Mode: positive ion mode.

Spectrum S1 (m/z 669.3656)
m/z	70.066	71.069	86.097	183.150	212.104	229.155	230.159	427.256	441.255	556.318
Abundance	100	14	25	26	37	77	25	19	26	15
By mass alone: 86.097 C5H12N+. Often a marker: 86.097 (leucine or isoleucine immonium); isomers are possible. Formula: undetermined. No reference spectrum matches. RT 8.0 min.

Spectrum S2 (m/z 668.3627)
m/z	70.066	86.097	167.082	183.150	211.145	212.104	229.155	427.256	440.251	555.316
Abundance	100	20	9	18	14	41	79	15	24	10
label	C4H8N+	C5H12N+	C8H11N2O2+	C10H19N2O+	C11H19N2O2+	C9H14N3O3+	C11H21N2O3+	-	-	C25H43N6O8+
C30H50N7O10+; most likely C30H49N7O10 as [M+H]+. No structure assigned. RT 8.0 min.

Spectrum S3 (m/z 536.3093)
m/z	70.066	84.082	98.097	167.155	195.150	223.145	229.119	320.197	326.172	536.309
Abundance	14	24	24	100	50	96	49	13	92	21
label	C4H8N+	C5H10N+	C6H12N+	C10H19N2+	C11H19N2O+	C12H19N2O2+	C10H17N2O4+	C17H26N3O3+	C15H24N3O5+	C26H42N5O7+ (precursor)
Best ion formula, uncertain: C26H42N5O7+. RT 8.0 min.

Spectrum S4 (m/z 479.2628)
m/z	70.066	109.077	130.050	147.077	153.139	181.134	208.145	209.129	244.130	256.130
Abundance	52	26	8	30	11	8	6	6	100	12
By mass alone: 153.139 C9H17N2+, 147.077 C5H11N2O3+, 130.050 C5H8NO3+, 109.077 C6H9N2+. Formula: undetermined. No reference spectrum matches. RT 7.8 min.

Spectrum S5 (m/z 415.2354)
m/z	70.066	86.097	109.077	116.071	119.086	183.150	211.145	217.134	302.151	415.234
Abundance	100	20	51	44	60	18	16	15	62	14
label	C4H8N+	C5H12N+	C6H9N2+	C5H10NO2+	C9H11+	C10H19N2O+	C11H19N2O2+	C13H17N2O+	C16H20N3O3+	C22H31N4O4+ (precursor)
Tentatively CCC(C)C(N)C(=O)N1CCCC1C(=O)NC(Cc1c[nH]c2ccccc12)C(=O)O or a related isomer (C22H30N4O4, [M+H]+). Class: Carboxylic acids and derivatives. RT 7.9 min.
Ranked candidates for C22H30N4O4 [M+H]+: CC(C)CC(N)C(=O)N1CCCC1C(=O)NC(Cc1c[nH]c2ccccc12)C(=O)O (17%); CCC(C)C(N)C(=O)N1CCCC1C(=O)NC(Cc1c[nH]c2ccccc12)C(=O)O (6%); something else (77%)

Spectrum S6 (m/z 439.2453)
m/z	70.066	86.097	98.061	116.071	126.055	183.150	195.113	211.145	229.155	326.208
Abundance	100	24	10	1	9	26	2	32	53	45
By mass alone: 126.055 C6H8NO2+, 98.061 C5H8NO+, 86.097 C5H12N+. Often a marker: 86.097 (leucine or isoleucine immonium); isomers are possible. Formula: undetermined. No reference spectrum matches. RT 7.9 min.

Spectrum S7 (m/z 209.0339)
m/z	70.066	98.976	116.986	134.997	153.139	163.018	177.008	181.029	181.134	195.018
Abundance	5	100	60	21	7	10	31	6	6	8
Reads as calcium adduct ion (CaC5H13O6+). RT 7.9 min.

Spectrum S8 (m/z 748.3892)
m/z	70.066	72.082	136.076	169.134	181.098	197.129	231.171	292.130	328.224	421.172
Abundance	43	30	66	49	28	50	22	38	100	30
label	C4H8N+	C4H10N+	C8H10NO+	C9H17N2O+	C9H13N2O2+	C10H17N2O2+	C11H23N2O3+	C14H18N3O4+	C16H30N3O4+	-
Tentatively CC(C)CC(NC(=O)C(NC(=O)C1CCCN1C(=O)C(CCC(=O)O)NC(=O)C(CCC(N)=O)NC(=O)C(N)Cc1ccc(O)cc1)C(C)C)C(=O)O or a related isomer (C35H53N7O11, [M+H]+). RT 8.0 min.
Ranked candidates for C35H53N7O11 [M+H]+: CC(C)CC(NC(=O)C(NC(=O)C1CCCN1C(=O)C(CCC(=O)O)NC(=O)C(CCC(N)=O)NC(=O)C(N)Cc1ccc(O)cc1)C(C)C)C(=O)O (37%); something else (63%)

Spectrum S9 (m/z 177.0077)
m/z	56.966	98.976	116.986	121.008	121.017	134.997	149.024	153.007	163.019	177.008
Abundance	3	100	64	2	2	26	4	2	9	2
Reads as calcium adduct ion (CaC4H9O5+). RT 8.0 min.

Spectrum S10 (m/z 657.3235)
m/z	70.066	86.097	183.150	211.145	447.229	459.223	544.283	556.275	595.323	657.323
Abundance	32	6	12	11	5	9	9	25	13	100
label	C4H8N+	C5H12N+	C10H19N2O+	C11H19N2O2+	C27H31N2O4+	-	-	C26H39N5NaO7+	C29H44N6NaO6+ loss of CH2O3	C30H46N6NaO9+ (precursor)
C30H46N6NaO9+; most likely C30H46N6O9 as [M+Na]+. No structure assigned. A better scan would help confirm this. RT 7.8 min.

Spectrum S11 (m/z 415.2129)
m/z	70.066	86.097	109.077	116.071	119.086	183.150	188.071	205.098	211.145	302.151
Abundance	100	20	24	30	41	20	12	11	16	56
By mass alone: 119.086 C9H11+, 116.071 C5H10NO2+, 109.077 C6H9N2+, 86.097 C5H12N+. Often a marker: 86.097 (leucine or isoleucine immonium); isomers are possible. Formula: undetermined. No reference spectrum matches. RT 8.0 min.

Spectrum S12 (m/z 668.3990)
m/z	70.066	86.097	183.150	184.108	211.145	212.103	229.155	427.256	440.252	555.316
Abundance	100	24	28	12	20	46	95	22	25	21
label	C4H8N+	C5H12N+	C10H19N2O+	C8H14N3O2+	C11H19N2O2+	C9H14N3O3+	C11H21N2O3+	C20H35N4O6+	C20H34N5O6+	C25H43N6O8+
Tentatively CCC(C)C(N)C(=O)N1CCCC1C(=O)N1CCCC1C(=O)NC(CC(C)C)C(=O)NC(C(=O)NC(CCC(N)=O)C(=O)O)C(C)O or a related isomer (C31H53N7O9, [M+H]+). Class: Polypeptides. RT 8.0 min.

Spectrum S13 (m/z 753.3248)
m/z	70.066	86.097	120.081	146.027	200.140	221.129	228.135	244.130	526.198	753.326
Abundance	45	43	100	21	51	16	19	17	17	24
By mass alone: 120.081 C8H10N+, 86.097 C5H12N+. Often a marker: 120.081 (phenylalanine immonium), 86.097 (leucine or isoleucine immonium); isomers are possible. Formula: undetermined. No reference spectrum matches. RT 8.0 min.

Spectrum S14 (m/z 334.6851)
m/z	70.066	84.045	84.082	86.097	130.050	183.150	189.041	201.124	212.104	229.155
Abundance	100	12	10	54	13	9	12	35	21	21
By mass alone: 130.050 C5H8NO3+, 86.097 C5H12N+, 84.082 C5H10N+, 84.045 C4H6NO+. Often a marker: 86.097 (leucine or isoleucine immonium); isomers are possible. Formula: undetermined. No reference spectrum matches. RT 8.0 min.

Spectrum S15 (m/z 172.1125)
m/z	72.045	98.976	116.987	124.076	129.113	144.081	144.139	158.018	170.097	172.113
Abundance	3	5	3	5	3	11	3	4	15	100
Best ion formula, uncertain: C12H14N+. RT 8.1 min.

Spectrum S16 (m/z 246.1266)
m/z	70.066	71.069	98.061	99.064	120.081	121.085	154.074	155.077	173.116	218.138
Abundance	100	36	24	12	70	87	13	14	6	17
By mass alone: 120.081 C8H10N+, 98.061 C5H8NO+. Often a marker: 120.081 (phenylalanine immonium); isomers are possible. Formula: undetermined. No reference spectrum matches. RT 8.1 min.

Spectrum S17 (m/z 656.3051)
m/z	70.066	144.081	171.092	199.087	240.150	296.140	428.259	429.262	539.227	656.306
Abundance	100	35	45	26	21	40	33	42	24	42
label	C4H8N+	C10H10N+	C11H11N2+	C12H11N2O+	C15H18N3+	C17H18N3O2+	-	-	C26H31N6O7+	C31H42N7O9+ (precursor)
C31H42N7O9+; most likely C31H41N7O9 as [M+H]+. No structure assigned. RT 8.1 min.
Ranked candidates for C31H41N7O9 [M+H]+: CC(C)C(NC(=O)C(CCC(N)=O)NC(=O)C(CC(=O)O)NC(=O)C1Cc2c([nH]c3ccccc23)CN1C(=O)C1CCCN1)C(=O)O (in silico) (11%); something else (89%)

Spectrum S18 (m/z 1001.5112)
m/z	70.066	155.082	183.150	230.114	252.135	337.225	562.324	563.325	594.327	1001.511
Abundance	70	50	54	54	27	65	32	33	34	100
label	C4H8N+	C7H11N2O2+	C10H19N2O+	C9H16N3O4+	C12H18N3O3+	C17H29N4O3+	-	-	-	C50H69N10O12+ (precursor)
Tentatively CCC(C)C(NC(=O)C1CCCN1C(=O)CNC(=O)C1CCCN1C(=O)C(Cc1ccccc1)NC(=O)C1CCCN1C(=O)C(N)Cc1ccc(O)cc1)C(=O)N1CCCC1C(=O)NC(CC(N)=O)C(=O)O or a related isomer (C50H68N10O12, [M+H]+). RT 7.9 min.

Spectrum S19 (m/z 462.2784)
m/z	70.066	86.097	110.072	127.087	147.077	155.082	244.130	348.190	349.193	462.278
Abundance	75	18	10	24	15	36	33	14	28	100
By mass alone: 155.082 C7H11N2O2+, 147.077 C5H11N2O3+, 127.087 C6H11N2O+, 110.072 C5H8N3+, 86.097 C5H12N+. Often a marker: 86.097 (leucine or isoleucine immonium); isomers are possible. Formula: undetermined. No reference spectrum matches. RT 7.9 min.

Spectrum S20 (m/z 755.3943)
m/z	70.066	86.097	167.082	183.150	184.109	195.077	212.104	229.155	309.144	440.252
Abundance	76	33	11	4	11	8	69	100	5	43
label	C4H8N+	C5H12N+	C8H11N2O2+	C10H19N2O+	C8H14N3O2+	C9H11N2O3+	C9H14N3O3+	C11H21N2O3+	C11H17N8O3+	-
C33H55N8O12+; most likely C33H54N8O12 as [M+H]+. No structure assigned. RT 8.0 min.

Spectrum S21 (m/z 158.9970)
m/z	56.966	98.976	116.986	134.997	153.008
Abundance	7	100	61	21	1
Reads as inorganic or metal-containing ion. RT 8.0 min.

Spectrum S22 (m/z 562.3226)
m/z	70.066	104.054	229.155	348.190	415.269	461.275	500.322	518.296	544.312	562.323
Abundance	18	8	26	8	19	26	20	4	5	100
label	C4H8N+	-	C11H21N2O3+	-	-	C22H38N4NaO5+	C25H43N5NaO4+ loss of CH2O3	C24H41N5NaO6+ loss of C2H4O	C26H43N5NaO6+ loss of H2O	C26H45N5NaO7+ (precursor)
Tentatively CCC(C)C(N)C(=O)N1CCCC1C(=O)N1CCCC1C(=O)NC(CC(C)C)C(=O)NC(C(=O)O)C(C)O or a related isomer (C26H45N5O7, [M+Na]+). Class: Polypeptides. RT 7.8 min.
Ranked candidates for C26H45N5O7 [M+Na]+: CCC(C)C(N)C(=O)N1CCCC1C(=O)N1CCCC1C(=O)NC(CC(C)C)C(=O)NC(C(=O)O)C(C)O (26%); CCC(C)C(N)C(=O)N1CCCC1C(=O)N1CCCC1C(=O)NC(C(=O)NC(C(=O)O)C(C)O)C(C)CC (in silico) (5%); CC(C)CC(N)C(=O)N1CCCC1C(=O)N1CCCC1C(=O)NC(CC(C)C)C(=O)NC(C(=O)O)C(C)O (in silico) (3%); CCC(C)C(NC(=O)C1CCCN1C(=O)C1CCCN1C(=O)C(N)CC(C)C)C(=O)NC(C(=O)O)C(C)O (in silico) (3%); something else (63%)

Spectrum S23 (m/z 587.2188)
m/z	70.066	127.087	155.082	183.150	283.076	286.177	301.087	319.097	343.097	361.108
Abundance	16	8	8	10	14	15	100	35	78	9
By mass alone: 155.082 C7H11N2O2+, 127.087 C6H11N2O+. Candidate ion formulas, none certain: C36H31N2O6+, score 0.19; C28H35N4O8S+, score 0.14. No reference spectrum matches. RT 8.0 min.

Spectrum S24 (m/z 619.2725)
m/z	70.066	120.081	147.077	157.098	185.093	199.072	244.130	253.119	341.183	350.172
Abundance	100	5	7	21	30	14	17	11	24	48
By mass alone: 157.098 C7H13N2O2+, 147.077 C5H11N2O3+, 120.081 C8H10N+. Formula: undetermined. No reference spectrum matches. RT 7.9 min.

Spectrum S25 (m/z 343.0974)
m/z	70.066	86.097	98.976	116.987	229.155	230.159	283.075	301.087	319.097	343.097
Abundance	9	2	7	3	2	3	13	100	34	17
Neutral losses: C2H2O to 301.087, C2H4O2 to 283.075. Formula: undetermined. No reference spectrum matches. RT 7.8 min.

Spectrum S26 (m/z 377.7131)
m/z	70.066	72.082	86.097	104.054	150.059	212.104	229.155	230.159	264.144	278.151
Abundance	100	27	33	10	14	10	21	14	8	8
By mass alone: 86.097 C5H12N+. Often a marker: 86.097 (leucine or isoleucine immonium); isomers are possible. Formula: undetermined. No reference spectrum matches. RT 8.1 min.

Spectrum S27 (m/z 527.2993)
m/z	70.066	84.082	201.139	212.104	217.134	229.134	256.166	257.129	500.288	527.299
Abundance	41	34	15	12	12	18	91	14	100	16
Neutral losses: HCN to 500.288. By mass alone: 84.082 C5H10N+. Often a marker: 84.082 (lysine or pipecolate immonium); isomers are possible. Formula: undetermined. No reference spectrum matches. RT 7.9 min.

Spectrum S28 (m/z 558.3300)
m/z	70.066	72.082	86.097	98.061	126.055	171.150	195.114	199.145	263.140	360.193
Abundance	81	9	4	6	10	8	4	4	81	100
label	C4H8N+	C4H10N+	-	C5H8NO+	C6H8NO2+	C9H19N2O+	C10H15N2O2+	C10H19N2O2+	C14H19N2O3+	C19H26N3O4+
Tentatively CC(C)C(N)C(=O)NC(C(=O)N1CCCC1C(=O)N1CCCC1C(=O)NC(Cc1ccccc1)C(=O)O)C(C)C or a related isomer (C29H43N5O6, [M+H]+). Class: Polypeptides. RT 8.0 min.
Ranked candidates for C29H43N5O6 [M+H]+: CC(C)C(N)C(=O)NC(C(=O)N1CCCC1C(=O)N1CCCC1C(=O)NC(Cc1ccccc1)C(=O)O)C(C)C (67%); something else (33%)

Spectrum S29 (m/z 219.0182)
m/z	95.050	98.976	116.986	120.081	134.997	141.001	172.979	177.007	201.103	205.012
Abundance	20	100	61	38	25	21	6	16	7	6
Neutral losses: C2H2O to 177.007. Formula: undetermined. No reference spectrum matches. RT 7.9 min.

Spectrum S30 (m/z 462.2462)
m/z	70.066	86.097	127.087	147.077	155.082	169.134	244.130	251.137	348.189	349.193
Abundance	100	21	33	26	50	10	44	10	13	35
label	C4H8N+	C5H12N+	C6H11N2O+	C5H11N2O3+	C7H11N2O2+	C9H17N2O+	C10H18N3O4+	-	-	-
Best ion formula, uncertain: C20H36N3O9+. This spectrum alone may not be enough to confirm it. RT 7.9 min.

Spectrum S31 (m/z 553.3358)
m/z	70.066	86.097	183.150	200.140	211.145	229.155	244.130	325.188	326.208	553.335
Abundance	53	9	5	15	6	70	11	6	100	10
label	C4H8N+	C5H12N+	C10H19N2O+	C9H18N3O2+	C11H19N2O2+	C11H21N2O3+	C10H18N3O4+	C15H25N4O4+	C16H28N3O4+	C26H45N6O7+ (precursor)
Tentatively CCC(C)C(NC(=O)C(N)CC(N)=O)C(=O)N1CCCC1C(=O)N1CCCC1C(=O)NC(CC(C)C)C(=O)O or a related isomer (C26H44N6O7, [M+H]+). Class: Polypeptides. RT 8.0 min.
Ranked candidates for C26H44N6O7 [M+H]+: CCC(C)C(NC(=O)C(N)CC(N)=O)C(=O)N1CCCC1C(=O)N1CCCC1C(=O)NC(CC(C)C)C(=O)O (14%); something else (86%)

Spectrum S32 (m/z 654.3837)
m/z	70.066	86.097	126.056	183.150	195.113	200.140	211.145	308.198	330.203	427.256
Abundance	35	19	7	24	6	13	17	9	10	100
label	C4H8N+	C5H12N+	C6H8NO2+	C10H19N2O+	C10H15N2O2+	C9H18N3O2+	C11H19N2O2+	C16H26N3O3+	C15H28N3O5+	C20H35N4O6+
Tentatively CCC(C)C(NC(=O)C(N)CC(N)=O)C(=O)N1CCCC1C(=O)N1CCCC1C(=O)NC(CC(C)C)C(=O)NC(C(=O)O)C(C)O or a related isomer (C30H51N7O9, [M+H]+). RT 8.0 min.
Ranked candidates for C30H51N7O9 [M+H]+: CCC(C)C(NC(=O)C(N)CC(N)=O)C(=O)N1CCCC1C(=O)N1CCCC1C(=O)NC(CC(C)C)C(=O)NC(C(=O)O)C(C)O (52%); CC(C)CC(NC(=O)C1CCCN1C(=O)C1CCCN1C(=O)C(CC(C)C)NC(=O)C(N)CC(N)=O)C(=O)NC(C(=O)O)C(C)O (6%); CCC(C)C(NC(=O)C1CCCN1C(=O)C1CCCN1C(=O)C(NC(=O)C(N)CC(N)=O)C(C)CC)C(=O)NC(C(=O)O)C(C)O (in silico) (3%); something else (39%)

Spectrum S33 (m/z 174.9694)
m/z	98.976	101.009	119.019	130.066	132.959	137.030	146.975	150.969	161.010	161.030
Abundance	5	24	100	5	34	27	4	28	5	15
Reads as iron adduct ion (FeC4H7O4+). RT 8.0 min.

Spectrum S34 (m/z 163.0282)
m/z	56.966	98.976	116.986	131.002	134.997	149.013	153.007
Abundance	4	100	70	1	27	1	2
Reads as inorganic or metal-containing ion. RT 7.9 min.

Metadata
Organism: Pseudomonas plecoglossicida
Acquired on: Q Exactive
Study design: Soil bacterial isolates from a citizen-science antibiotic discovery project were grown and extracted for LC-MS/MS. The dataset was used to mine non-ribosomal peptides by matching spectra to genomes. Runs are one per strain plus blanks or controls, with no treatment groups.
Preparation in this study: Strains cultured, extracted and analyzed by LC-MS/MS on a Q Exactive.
Strain: YNA158
Study: Tiny Earth JGI strains Batch 1
